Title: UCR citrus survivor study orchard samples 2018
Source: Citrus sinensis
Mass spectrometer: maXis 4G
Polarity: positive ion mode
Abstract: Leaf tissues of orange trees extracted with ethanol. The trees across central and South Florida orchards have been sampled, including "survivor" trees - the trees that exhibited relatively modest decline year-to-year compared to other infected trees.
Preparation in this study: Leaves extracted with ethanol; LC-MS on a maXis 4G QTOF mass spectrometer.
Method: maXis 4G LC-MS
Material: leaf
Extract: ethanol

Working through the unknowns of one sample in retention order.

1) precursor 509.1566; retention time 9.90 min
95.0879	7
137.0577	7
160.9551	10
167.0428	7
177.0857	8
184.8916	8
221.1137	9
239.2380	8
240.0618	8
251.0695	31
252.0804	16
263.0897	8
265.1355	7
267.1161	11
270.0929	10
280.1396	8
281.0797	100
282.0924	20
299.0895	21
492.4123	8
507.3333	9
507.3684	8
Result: Likely formula C29H26O7 ([M+Na]+, ion C29H26NaO7+). This scan alone may not settle the call. Confidence 0.85.
Peaks:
m/z 299.0895 C15H16NaO5+
m/z 281.0797 C17H13O4+
m/z 267.1161 C21H15+
m/z 251.0695 C16H11O3+
m/z 137.0577 C6H10NaO2+

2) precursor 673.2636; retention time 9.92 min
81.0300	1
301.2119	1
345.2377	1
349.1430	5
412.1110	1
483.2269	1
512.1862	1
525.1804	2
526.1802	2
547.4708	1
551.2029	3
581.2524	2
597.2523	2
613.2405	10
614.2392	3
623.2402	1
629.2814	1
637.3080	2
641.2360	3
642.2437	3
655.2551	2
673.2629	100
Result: Best ion formula, uncertain: C36H42NaO11+. This scan alone may not settle the call. Confidence 0.79.
Peaks:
m/z 673.2629 C36H42NaO11+ (precursor)
m/z 642.2437 C35H39NaO10+•
m/z 641.2360 C35H38NaO10+ (CH4O lost)
m/z 613.2405 C34H38NaO9+ (C2H4O2 lost)
m/z 551.2029 C32H32NaO7+
m/z 412.1110 C20H21NaO8+•
m/z 349.1430 C22H21O4+
m/z 81.0300 C3H6NaO+

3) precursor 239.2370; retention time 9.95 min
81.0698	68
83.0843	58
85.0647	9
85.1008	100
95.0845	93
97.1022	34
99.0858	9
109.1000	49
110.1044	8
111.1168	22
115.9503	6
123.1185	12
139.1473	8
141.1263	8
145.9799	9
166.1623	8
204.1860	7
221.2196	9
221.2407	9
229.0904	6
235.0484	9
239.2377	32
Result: Likely formula C16H32O2 ([M+H-H2O]+, ion C16H31O+). Class: Fatty Acyls. This scan alone may not settle the call. Confidence 0.85.
Chance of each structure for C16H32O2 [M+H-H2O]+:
Palmitic acid, CCCCCCCCCCCCCCCC(=O)O (42%)
2,3-dimethyltetradecanoic acid, CCCCCCCCCCCC(C)C(C)C(=O)O (3%)
other (55%)
Peaks:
m/z 239.2377 C16H31O+ (precursor)
m/z 141.1263 C9H17O+ (C7H14 lost)
m/z 139.1473 C10H19+
m/z 111.1168 C8H15+
m/z 109.1000 C8H13+
m/z 95.0845 C7H11+
m/z 85.1008 C6H13+
m/z 85.0647 C5H9O+
m/z 81.0698 C6H9+

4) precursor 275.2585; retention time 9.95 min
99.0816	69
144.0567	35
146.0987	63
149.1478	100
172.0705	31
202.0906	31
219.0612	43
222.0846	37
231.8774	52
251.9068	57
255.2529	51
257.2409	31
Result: Best ion formula, uncertain: C16H35O3+. Another ion of the same compound would help confirm this.

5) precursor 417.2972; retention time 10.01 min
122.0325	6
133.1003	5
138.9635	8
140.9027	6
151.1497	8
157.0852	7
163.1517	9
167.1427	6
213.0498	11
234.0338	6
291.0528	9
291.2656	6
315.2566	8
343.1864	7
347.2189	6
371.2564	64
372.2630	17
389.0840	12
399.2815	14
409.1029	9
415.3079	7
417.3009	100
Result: Low-mass fragments fit 167.1427 C11H19O+, 133.1003 C10H13+. No confident formula. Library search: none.

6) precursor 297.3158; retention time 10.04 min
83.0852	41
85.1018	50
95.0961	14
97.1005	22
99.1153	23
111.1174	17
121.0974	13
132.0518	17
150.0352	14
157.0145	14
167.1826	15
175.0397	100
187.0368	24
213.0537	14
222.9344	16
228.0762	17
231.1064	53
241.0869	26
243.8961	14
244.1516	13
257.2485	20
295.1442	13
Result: The ion is C20H41O+. This scan alone may not settle the call. Much of the strong signal is not assigned to this ion.

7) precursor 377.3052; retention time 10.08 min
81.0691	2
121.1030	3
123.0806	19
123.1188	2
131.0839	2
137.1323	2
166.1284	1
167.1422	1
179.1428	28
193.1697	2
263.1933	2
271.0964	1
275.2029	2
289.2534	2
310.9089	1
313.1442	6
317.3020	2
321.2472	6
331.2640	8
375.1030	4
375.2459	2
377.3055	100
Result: Likely formula C24H40O3 ([M+H]+, ion C24H41O3+). Confidence 0.81.
Chance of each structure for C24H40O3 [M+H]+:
COCCOC(CCC1(C)CCCC1)Oc1ccc(CCC(C)(C)C)cc1 (8%)
CCCCCc1oc(CCCCCCCCC=CC(=O)OCC)c(C)c1C (4%)
other (88%)
Peaks:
m/z 377.3055 C24H41O3+ (precursor)
m/z 331.2640 C22H35O2+ (C2H6O lost)
m/z 179.1428 C12H19O+
m/z 167.1422 C11H19O+
m/z 137.1323 C10H17+
m/z 123.0806 C8H11O+
m/z 81.0691 C6H9+

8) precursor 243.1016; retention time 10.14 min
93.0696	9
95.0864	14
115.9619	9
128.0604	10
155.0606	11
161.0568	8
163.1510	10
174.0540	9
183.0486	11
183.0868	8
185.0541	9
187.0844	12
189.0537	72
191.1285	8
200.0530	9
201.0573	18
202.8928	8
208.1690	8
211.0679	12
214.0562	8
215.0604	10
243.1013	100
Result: The ion is C15H15O3+.

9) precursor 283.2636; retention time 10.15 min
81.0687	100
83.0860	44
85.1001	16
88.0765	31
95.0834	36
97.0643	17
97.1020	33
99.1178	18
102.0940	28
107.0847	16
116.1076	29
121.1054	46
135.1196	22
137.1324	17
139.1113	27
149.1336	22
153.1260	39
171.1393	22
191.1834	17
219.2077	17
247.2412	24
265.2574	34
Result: The ion is C18H35O2+.

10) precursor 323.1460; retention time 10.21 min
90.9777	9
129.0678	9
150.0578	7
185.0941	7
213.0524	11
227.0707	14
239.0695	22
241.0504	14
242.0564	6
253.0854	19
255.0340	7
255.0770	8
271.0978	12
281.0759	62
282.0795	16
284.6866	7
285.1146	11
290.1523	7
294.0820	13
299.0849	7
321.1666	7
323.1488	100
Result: No confident formula. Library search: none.

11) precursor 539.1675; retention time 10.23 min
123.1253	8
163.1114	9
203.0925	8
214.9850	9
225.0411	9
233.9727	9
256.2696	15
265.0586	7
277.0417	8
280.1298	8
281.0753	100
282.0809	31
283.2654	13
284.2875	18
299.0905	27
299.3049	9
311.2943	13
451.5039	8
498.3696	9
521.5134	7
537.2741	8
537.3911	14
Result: Best ion formula, uncertain: C30H28NaO8+. Much of the strong signal is not assigned to this ion.

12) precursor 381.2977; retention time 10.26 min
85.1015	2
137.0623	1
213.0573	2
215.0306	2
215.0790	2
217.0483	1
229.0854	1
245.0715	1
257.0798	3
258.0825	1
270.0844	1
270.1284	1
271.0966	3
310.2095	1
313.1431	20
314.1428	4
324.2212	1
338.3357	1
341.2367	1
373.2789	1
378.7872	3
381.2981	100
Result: The ion is C21H42NaO4+. Another ion of the same compound would help confirm this.

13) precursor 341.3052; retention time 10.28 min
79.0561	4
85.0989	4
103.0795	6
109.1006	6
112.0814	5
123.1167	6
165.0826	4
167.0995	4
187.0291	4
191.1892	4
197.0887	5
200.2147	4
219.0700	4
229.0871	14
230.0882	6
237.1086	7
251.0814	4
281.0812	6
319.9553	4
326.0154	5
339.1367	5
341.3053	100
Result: Best ion formula, uncertain: C21H41O3+. This scan alone may not settle the call.

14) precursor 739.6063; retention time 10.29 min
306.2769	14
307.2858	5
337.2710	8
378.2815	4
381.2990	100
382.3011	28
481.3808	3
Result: Best ion formula, uncertain: C42H84NaO8+. Confidence 0.88.
Peaks:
m/z 381.2990 C23H41O4+
m/z 337.2710 C19H38NaO3+

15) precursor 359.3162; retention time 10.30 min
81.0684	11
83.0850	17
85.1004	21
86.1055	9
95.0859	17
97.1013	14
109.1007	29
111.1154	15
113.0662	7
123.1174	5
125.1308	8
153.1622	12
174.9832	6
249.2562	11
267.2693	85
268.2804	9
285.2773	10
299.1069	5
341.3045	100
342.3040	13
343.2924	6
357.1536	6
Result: The ion is C21H43O4+. This scan alone may not settle the call. Confidence 0.98.
Peaks:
m/z 341.3045 C21H41O3+ (H2O lost)
m/z 285.2773 C18H37O2+ (C3H6O2 lost)
m/z 249.2562 C18H33+
m/z 123.1174 C9H15+
m/z 109.1007 C8H13+
m/z 97.1013 C7H13+
m/z 95.0859 C7H11+
m/z 85.1004 C6H13+
m/z 83.0850 C6H11+

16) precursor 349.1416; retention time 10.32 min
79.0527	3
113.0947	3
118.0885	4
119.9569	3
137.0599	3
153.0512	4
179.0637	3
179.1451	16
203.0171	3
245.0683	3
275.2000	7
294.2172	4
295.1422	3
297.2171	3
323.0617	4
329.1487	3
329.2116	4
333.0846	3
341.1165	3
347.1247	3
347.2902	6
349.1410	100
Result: Best ion formula, uncertain: C20H22NaO4+. This scan alone may not settle the call.

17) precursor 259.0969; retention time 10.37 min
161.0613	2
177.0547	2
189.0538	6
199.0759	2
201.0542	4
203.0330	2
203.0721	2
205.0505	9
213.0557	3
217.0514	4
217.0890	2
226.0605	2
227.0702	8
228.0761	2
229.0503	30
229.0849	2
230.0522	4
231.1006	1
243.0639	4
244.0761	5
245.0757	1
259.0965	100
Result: Likely formula C15H14O4 ([M+H]+, ion C15H15O4+).

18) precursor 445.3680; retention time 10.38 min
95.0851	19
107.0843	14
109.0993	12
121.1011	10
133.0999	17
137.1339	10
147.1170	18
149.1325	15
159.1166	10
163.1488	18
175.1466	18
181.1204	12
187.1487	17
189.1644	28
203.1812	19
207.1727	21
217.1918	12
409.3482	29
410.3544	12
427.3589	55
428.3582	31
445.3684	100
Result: The ion is C29H49O3+.

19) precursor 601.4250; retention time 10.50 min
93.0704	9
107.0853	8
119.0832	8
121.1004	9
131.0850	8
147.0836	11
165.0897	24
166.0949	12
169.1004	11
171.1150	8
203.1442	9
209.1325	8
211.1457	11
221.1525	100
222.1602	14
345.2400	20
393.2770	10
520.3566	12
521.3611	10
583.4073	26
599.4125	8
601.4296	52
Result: Low-mass fragments fit 169.1004 C13H13+, 131.0850 C10H11+, 121.1004 C9H13+, 107.0853 C8H11+, 93.0704 C7H9+. No confident formula. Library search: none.

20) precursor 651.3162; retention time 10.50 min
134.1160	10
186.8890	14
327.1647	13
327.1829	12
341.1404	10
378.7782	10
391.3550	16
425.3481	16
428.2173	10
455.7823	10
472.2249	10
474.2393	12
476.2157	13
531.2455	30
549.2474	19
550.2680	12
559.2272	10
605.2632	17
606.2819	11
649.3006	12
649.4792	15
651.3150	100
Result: Best ion formula, uncertain: C38H43N4O6+. This scan alone may not settle the call. Confidence 0.73.
Peaks:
m/z 651.3150 C38H43N4O6+ (precursor)
m/z 605.2632 C37H37N2O6+ (CH6N2 lost)
m/z 550.2680 C34H36N3O4+
m/z 549.2474 C33H33N4O4+
m/z 476.2157 C27H30N3O5+
m/z 428.2173 C23H30N3O5+
m/z 327.1829 C20H25NO3+•
m/z 327.1647 C14H23N4O5+

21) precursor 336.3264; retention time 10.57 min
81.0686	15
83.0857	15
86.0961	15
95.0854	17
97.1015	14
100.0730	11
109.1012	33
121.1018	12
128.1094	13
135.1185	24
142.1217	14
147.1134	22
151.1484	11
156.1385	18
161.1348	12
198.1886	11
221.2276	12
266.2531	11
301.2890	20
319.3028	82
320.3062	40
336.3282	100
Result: Neutral losses: H2O + NH3 to 301.2890. Low-mass fragments fit 156.1385 C9H18NO+, 151.1484 C11H19+, 109.1012 C8H13+, 97.1015 C7H13+, 95.0854 C7H11+, 86.0961 C5H12N+, 83.0857 C6H11+. No confident formula. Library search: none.

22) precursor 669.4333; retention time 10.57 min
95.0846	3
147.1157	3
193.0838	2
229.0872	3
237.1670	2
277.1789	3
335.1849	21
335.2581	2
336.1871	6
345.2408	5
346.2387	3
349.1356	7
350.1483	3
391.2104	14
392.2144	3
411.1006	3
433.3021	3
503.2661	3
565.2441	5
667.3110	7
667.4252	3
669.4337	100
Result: Best ion formula, uncertain: C40H61O8+. This scan alone may not settle the call. Confidence 0.79.
Peaks:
m/z 669.4337 C40H61O8+ (precursor)
m/z 391.2104 C22H31O6+
m/z 345.2408 C22H33O3+
m/z 335.2581 C21H35O3+
m/z 335.1849 C19H27O5+
m/z 277.1789 C17H25O3+
m/z 147.1157 C11H15+
m/z 95.0846 C7H11+
